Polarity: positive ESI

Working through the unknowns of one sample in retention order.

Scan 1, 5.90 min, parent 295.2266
277.2168 100 C18H29O2+
179.1447 52
278.2206 41
99.0797 27 C6H11O+
135.1176 20 C10H15+
121.0998 15
209.1340 13
97.0648 12 C6H9O+
133.1009 12 C10H13+
251.1815 12
Best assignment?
A weak lead: FA 18:3;O, C18H30O3, [M+H]+. This scan alone may not settle the call.

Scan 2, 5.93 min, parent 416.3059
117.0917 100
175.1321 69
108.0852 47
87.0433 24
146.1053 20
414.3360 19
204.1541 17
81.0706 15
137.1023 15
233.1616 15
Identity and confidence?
Small ions: 117.0917 C6H13O2+, 81.0706 C6H9+.

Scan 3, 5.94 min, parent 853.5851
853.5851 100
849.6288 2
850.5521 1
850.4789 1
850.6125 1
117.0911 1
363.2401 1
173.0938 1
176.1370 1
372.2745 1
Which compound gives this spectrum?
Ion formula C42H86NaO15+; adduct and structure open. Another ion of the same compound would help confirm this.

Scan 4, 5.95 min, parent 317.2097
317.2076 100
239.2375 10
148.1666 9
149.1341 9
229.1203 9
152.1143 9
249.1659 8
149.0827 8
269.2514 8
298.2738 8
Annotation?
Best ion formula, uncertain: C18H30NaO3+. This scan alone may not settle the call.

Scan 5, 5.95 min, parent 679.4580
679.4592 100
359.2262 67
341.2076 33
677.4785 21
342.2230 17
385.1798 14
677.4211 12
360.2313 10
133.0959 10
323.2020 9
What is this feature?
No annotation.

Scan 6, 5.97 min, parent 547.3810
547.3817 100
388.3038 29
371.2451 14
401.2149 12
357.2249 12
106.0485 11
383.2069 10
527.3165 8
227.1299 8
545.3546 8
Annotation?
Best ion formula, uncertain: C27H56NaO9+. Another ion of the same compound would help confirm this.

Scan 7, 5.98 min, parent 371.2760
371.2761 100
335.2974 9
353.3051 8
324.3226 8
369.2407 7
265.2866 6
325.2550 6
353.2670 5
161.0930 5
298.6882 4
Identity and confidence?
Best ion formula, uncertain: C19H40NaO5+. Another ion of the same compound would help confirm this.

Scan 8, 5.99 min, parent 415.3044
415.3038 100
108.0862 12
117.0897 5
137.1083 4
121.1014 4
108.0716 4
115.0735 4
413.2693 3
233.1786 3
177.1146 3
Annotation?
Small ions: 121.1014 C9H13+.

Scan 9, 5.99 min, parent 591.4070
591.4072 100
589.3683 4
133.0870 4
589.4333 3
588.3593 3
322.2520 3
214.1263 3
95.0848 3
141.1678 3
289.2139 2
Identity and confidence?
Best ion formula, uncertain: C29H60NaO10+. Another ion of the same compound would help confirm this.

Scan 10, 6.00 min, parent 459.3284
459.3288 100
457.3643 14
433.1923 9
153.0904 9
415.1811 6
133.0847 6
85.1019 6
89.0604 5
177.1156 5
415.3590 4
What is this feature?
Best ion formula, uncertain: C23H48NaO7+. Another ion of the same compound would help confirm this.

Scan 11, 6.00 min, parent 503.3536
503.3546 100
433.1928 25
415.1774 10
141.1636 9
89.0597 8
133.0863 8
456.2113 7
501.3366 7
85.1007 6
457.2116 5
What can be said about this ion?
Small ions: 141.1636 C10H21+, 133.0863 C6H13O3+, 89.0597 C4H9O2+, 85.1007 C6H13+. Often a marker: 133.0863 (polyethylene glycol unit), 89.0597 (polyethylene glycol unit); isomers are possible.

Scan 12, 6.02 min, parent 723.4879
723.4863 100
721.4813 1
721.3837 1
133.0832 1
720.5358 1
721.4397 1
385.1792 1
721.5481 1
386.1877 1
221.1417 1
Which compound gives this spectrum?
Ion formula C35H72NaO13+; adduct and structure open. Another ion of the same compound would help confirm this.

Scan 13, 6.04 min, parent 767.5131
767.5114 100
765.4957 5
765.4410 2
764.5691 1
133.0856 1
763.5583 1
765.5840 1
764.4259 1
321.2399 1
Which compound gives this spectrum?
Best ion formula, uncertain: C37H76NaO14+. Another ion of the same compound would help confirm this.

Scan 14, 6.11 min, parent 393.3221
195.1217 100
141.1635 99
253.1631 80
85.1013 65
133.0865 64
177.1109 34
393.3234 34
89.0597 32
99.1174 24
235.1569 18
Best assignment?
Small ions: 141.1635 C10H21+, 133.0865 C6H13O3+, 99.1174 C7H15+, 89.0597 C4H9O2+, 85.1013 C6H13+. Often a marker: 133.0865 (polyethylene glycol unit), 89.0597 (polyethylene glycol unit); isomers are possible.

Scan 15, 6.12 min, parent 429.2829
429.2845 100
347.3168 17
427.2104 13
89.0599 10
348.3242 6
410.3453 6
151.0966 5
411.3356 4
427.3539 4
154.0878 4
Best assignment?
Small ions: 89.0599 C4H9O2+. Often a marker: 89.0599 (polyethylene glycol unit); isomers are possible.
